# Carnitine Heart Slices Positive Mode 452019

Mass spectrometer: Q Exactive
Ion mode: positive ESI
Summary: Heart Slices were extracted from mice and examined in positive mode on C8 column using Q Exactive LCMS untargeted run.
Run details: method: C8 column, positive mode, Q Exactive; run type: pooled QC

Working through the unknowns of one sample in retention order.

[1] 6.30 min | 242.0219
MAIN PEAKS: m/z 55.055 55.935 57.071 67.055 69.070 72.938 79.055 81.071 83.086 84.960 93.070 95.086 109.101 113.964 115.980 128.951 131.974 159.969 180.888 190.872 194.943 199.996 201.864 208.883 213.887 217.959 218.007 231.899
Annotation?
Likely inorganic or metal-containing ion. Confidence 0.80.

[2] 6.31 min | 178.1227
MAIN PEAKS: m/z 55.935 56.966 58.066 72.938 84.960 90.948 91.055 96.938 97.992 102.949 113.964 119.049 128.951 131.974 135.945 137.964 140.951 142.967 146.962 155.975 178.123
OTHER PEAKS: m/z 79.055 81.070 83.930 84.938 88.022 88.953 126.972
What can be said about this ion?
Tentative composition C11H16NO+. This scan alone may not settle the call. Some main peaks are unassigned, so the spectrum may be mixed.

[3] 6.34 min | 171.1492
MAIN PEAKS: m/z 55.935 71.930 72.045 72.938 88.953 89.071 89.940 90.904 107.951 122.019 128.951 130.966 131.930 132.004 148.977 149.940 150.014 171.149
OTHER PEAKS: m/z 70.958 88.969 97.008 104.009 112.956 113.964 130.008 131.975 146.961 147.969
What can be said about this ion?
Tentative composition C9H19N2O+. This spectrum alone may not be enough to confirm it. Some main peaks are unassigned, so the spectrum may be mixed.

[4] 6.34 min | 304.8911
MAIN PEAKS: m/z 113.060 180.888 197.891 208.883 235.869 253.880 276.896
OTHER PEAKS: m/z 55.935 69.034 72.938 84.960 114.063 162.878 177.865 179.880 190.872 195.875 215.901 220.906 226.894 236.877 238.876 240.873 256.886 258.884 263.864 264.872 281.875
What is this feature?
Likely inorganic or metal-containing ion. Confidence 0.80.

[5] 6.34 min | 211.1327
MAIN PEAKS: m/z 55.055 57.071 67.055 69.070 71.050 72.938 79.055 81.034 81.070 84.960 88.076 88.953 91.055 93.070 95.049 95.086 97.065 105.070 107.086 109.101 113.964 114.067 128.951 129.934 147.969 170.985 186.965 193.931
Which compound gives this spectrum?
Tentative composition C12H19O3+. Confidence 0.72.
Peak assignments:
  m/z 109.101 C8H13+
  m/z 107.086 C8H11+
  m/z 105.070 C8H9+
  m/z 97.065 C6H9O+
  m/z 95.086 C7H11+
  m/z 95.049 C6H7O+
  m/z 93.070 C7H9+
  m/z 91.055 C7H7+
  m/z 81.070 C6H9+
  m/z 81.034 C5H5O+
  m/z 79.055 C6H7+
  m/z 71.050 C4H7O+
  m/z 69.070 C5H9+
  m/z 67.055 C5H7+
  m/z 57.071 C4H9+
  m/z 55.055 C4H7+

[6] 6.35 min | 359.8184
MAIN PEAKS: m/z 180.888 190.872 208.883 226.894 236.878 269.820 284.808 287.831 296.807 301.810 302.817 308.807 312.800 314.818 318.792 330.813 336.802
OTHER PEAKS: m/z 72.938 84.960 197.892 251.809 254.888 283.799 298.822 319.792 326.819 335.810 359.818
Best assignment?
Likely inorganic or metal-containing ion. Confidence 0.80.

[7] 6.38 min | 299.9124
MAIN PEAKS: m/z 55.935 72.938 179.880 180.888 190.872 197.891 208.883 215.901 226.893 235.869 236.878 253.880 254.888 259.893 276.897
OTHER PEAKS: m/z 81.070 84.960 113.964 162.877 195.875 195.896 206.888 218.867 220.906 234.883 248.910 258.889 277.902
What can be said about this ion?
Likely inorganic or metal-containing ion. Confidence 0.80.

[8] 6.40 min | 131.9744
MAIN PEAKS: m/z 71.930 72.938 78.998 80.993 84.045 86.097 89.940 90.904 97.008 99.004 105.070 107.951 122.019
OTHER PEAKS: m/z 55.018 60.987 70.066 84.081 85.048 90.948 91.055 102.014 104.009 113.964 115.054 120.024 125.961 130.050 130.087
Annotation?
Unknown.

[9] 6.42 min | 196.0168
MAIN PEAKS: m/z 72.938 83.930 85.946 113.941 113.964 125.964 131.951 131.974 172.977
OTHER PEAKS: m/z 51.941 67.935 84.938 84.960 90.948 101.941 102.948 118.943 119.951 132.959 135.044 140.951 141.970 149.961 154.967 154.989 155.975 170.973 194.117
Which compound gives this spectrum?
Likely inorganic or metal-containing ion. Confidence 0.80.

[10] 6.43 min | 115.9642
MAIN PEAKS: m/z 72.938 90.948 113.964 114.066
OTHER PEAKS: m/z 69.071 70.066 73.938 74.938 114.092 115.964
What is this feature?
Unknown.

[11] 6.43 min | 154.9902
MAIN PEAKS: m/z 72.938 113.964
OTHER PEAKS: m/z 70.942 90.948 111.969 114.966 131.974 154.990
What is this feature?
Likely inorganic or metal-containing ion. Confidence 0.80.

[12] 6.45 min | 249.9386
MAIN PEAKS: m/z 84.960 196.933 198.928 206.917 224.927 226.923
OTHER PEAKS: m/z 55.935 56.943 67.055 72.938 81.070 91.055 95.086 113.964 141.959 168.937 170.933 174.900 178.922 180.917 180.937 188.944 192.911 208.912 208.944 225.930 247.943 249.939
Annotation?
Likely inorganic or metal-containing ion. Confidence 0.80.

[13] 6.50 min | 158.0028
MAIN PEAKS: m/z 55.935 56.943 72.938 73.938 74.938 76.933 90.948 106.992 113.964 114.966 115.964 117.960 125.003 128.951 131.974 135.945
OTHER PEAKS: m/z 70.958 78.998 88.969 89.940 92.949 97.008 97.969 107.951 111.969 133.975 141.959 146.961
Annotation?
Likely inorganic or metal-containing ion. Confidence 0.80.

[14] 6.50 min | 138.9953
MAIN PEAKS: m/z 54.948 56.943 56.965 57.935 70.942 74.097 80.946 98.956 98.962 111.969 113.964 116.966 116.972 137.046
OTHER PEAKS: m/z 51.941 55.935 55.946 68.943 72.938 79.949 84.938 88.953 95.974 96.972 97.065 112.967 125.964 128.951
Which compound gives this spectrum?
Likely inorganic or metal-containing ion. Confidence 0.80.

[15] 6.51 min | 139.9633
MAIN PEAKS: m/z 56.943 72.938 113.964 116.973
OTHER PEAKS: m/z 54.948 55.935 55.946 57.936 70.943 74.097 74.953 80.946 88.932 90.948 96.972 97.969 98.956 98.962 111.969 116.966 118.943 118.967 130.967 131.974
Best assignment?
Likely inorganic or metal-containing ion. Confidence 0.80.

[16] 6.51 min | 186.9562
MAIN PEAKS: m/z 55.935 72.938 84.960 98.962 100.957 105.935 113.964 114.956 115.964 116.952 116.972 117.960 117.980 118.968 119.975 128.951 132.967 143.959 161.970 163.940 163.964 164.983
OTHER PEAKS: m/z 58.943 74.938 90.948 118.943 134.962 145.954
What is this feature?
Likely inorganic or metal-containing ion. Confidence 0.80.

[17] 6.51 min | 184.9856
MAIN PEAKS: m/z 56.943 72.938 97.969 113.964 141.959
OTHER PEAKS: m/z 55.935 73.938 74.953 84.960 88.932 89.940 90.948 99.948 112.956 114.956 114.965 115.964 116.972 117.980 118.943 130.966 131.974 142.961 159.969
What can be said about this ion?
Likely inorganic or metal-containing ion. Confidence 0.80.

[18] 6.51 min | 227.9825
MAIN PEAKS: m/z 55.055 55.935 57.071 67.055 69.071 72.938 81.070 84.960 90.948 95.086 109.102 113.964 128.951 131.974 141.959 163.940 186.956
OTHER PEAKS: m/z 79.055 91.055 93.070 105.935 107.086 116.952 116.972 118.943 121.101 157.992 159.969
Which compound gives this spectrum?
Likely inorganic or metal-containing ion. Confidence 0.80.

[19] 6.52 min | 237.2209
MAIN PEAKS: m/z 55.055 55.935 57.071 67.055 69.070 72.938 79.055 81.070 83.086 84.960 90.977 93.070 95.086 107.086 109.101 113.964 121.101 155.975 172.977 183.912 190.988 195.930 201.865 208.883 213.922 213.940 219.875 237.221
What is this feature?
Likely formula C16H28O ([M+H]+, ion C16H29O+). Some main peaks are unassigned, so the spectrum may be mixed.
